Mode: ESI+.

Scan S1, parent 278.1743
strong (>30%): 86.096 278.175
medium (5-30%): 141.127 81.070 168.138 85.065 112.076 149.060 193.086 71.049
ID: Likely O=C(CCCCc1ccc(O)c(O)c1)N1CCCCC1 (C16H23NO3, [M+H]+). Likely class: Piperidines. Confidence 0.77. tR 4.0 min.
Candidates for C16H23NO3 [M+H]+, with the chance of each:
- O=C(CCCCc1ccc(O)c(O)c1)N1CCCCC1, p=0.77
- something else, p=0.23
Annotated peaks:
- 71.049 C4H7O+
- 81.070 C6H9+
- 85.065 C5H9O+
- 86.096 C5H12N+
- 112.076 C6H10NO+
- 141.127 C9H17O+
- 149.060 C9H9O2+
- 168.138 C10H18NO+
- 193.086 C11H13O3+ (loss of C5H11N)
- 278.175 C16H24NO3+ precursor

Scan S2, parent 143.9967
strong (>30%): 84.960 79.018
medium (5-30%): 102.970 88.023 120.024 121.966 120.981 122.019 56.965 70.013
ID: Reads as inorganic or metal-containing ion. A better scan would help confirm this. Confidence 0.78. tR 4.0 min.

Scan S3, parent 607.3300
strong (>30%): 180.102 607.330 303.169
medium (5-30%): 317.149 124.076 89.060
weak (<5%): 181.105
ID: Best ion formula, uncertain: C29H51O13+. A better scan would help confirm this. Some main peaks are unassigned, so the spectrum may be mixed. tR 4.1 min.

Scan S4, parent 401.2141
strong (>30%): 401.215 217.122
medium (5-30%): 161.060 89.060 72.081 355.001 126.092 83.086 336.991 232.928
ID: Best ion formula, uncertain: C16H29N6O6+. The call may need more than this one scan. Confidence 0.52. tR 4.1 min.
Annotated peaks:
- 72.081 C4H10N+
- 83.086 C6H11+
- 89.060 C4H9O2+
- 126.092 C7H12NO+
- 161.060 C10H9O2+
- 401.215 C16H29N6O6+ precursor

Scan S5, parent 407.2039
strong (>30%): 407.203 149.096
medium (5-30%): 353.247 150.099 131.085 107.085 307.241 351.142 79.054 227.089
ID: Likely formula C20H32O7 ([M+Na]+, ion C20H32NaO7+). Confidence 0.77. tR 4.1 min.
Annotated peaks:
- 79.054 C6H7+
- 107.085 C8H11+
- 131.085 C10H11+
- 149.096 C10H13O+
- 227.089 C9H16NaO5+
- 351.142 C16H24NaO7+ (loss of C4H8)
- 407.203 C20H32NaO7+ precursor

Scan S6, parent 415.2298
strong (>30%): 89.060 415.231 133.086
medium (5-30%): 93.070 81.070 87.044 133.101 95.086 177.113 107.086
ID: Best ion formula, uncertain: C19H36NaO8+. Another ion of the same compound would help confirm this. Confidence 0.78. tR 4.1 min.
Annotated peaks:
- 81.070 C6H9+
- 87.044 C4H7O2+
- 89.060 C4H9O2+
- 93.070 C7H9+
- 95.086 C7H11+
- 107.086 C8H11+
- 177.113 C8H17O4+
- 415.231 C19H36NaO8+ precursor

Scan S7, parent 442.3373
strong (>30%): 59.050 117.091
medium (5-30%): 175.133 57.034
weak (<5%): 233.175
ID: Likely PPG (7), CC(O)COC(C)COC(C)COC(C)COC(C)COC(C)COC(C)CO (C21H44O8, [M+NH4]+). Likely class: Organooxygen compounds. Confidence 0.86. tR 4.2 min.
Candidates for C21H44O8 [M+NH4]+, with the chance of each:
- PPG (7), CC(O)COC(C)COC(C)COC(C)COC(C)COC(C)COC(C)CO, p=0.86
- CC(O)COCC(C)OCC(C)OCC(C)OCC(C)OCC(C)OCC(C)O, p=0.03
- something else, p=0.11
Annotated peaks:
- 57.034 C3H5O+
- 59.050 C3H7O+
- 117.091 C6H13O2+
- 175.133 C9H19O3+
- 233.175 C12H25O4+

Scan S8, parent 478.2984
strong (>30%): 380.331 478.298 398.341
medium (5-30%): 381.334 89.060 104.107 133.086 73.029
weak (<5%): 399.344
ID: Best ion formula, uncertain: C27H44NO4S+. Confidence 0.63. tR 4.2 min.
Annotated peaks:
- 73.029 C3H5O2+
- 104.107 C5H14NO+
- 380.331 C27H42N+ (loss of H2O4S)
- 398.341 C27H44NO+ (loss of SO3)
- 478.298 C27H44NO4S+ precursor

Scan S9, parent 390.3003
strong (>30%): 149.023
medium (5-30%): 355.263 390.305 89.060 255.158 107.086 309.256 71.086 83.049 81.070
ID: Best ion formula, uncertain: C24H40NO3+. Confidence 0.82. tR 4.2 min.
Annotated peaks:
- 71.086 C5H11+
- 81.070 C6H9+
- 83.049 C5H7O+
- 107.086 C8H11+
- 149.023 C8H5O3+
- 309.256 C23H33+ (loss of CH7NO3)
- 355.263 C24H35O2+ (loss of H2O + NH3)

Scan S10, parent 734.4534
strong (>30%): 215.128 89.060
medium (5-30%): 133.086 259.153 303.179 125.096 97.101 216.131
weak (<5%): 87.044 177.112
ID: Likely formula C33H64O16 ([M+NH4]+, ion C33H68NO16+). Confidence 0.86. tR 4.2 min.
Annotated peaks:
- 87.044 C4H7O2+
- 89.060 C4H9O2+
- 97.101 C7H13+
- 125.096 C8H13O+
- 177.112 C8H17O4+
- 215.128 C11H19O4+
- 259.153 C13H23O5+
- 303.179 C15H27O6+

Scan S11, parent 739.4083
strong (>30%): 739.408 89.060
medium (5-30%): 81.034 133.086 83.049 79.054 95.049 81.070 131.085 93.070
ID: Likely formula C33H64O16 ([M+Na]+, ion C33H64NaO16+). Another ion of the same compound would help confirm this. Confidence 0.83. tR 4.2 min.
Annotated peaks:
- 79.054 C6H7+
- 81.034 C5H5O+
- 81.070 C6H9+
- 83.049 C5H7O+
- 89.060 C4H9O2+
- 93.070 C7H9+
- 95.049 C6H7O+
- 131.085 C10H11+
- 739.408 C33H64NaO16+ precursor

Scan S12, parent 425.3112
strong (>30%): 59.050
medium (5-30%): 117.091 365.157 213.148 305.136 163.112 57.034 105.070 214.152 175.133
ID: Likely PPG (7), CC(O)COC(C)COC(C)COC(C)COC(C)COC(C)COC(C)CO or a close isomer (C21H44O8, [M+H]+). Likely class: Organooxygen compounds. Confidence 0.77. tR 4.2 min.
Candidates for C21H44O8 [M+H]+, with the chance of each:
- PPG (7), CC(O)COC(C)COC(C)COC(C)COC(C)COC(C)COC(C)CO, p=0.40
- something else, p=0.60
Annotated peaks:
- 57.034 C3H5O+
- 59.050 C3H7O+
- 105.070 C8H9+
- 117.091 C6H13O2+
- 163.112 C11H15O+
- 175.133 C9H19O3+
- 213.148 C12H21O3+

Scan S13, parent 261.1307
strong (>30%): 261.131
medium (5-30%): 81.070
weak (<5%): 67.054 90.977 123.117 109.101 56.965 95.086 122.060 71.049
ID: Tentatively pentaethylene glycol, OCCOCCOCCOCCOCCO (C10H22O6, [M+Na]+). Another ion of the same compound would help confirm this. Confidence 0.61. tR 4.2 min.
Annotated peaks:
- 67.054 C5H7+
- 71.049 C4H7O+
- 81.070 C6H9+
- 95.086 C7H11+
- 109.101 C8H13+
- 123.117 C9H15+
- 261.131 C10H22NaO6+ precursor

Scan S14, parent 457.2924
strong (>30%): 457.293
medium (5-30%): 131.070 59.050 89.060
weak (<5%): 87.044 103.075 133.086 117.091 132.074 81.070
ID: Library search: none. Formula: undetermined. Fragments with one fitting formula: 131.070 C6H11O3+, 117.091 C6H13O2+, 103.075 C5H11O2+, 89.060 C4H9O2+, 87.044 C4H7O2+, 81.070 C6H9+, 59.050 C3H7O+. Often a marker: 89.060 (polyethylene glycol unit); isomers are possible. tR 4.2 min.

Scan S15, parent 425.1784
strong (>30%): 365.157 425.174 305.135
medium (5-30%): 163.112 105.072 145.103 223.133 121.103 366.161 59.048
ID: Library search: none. Formula: undetermined. Neutral losses: C2H4O2 to 365.157. Fragments with one fitting formula: 163.112 C11H15O+. tR 4.2 min.

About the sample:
Sample origin: Homo sapiens
MS platform: Q Exactive
Study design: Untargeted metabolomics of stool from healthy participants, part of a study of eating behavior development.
Method: C18 RP-UHPLC, Q Exactive, positive mode
Extract: ethanol-water (9:1)
Clinical group: healthy
Material: stool
Study: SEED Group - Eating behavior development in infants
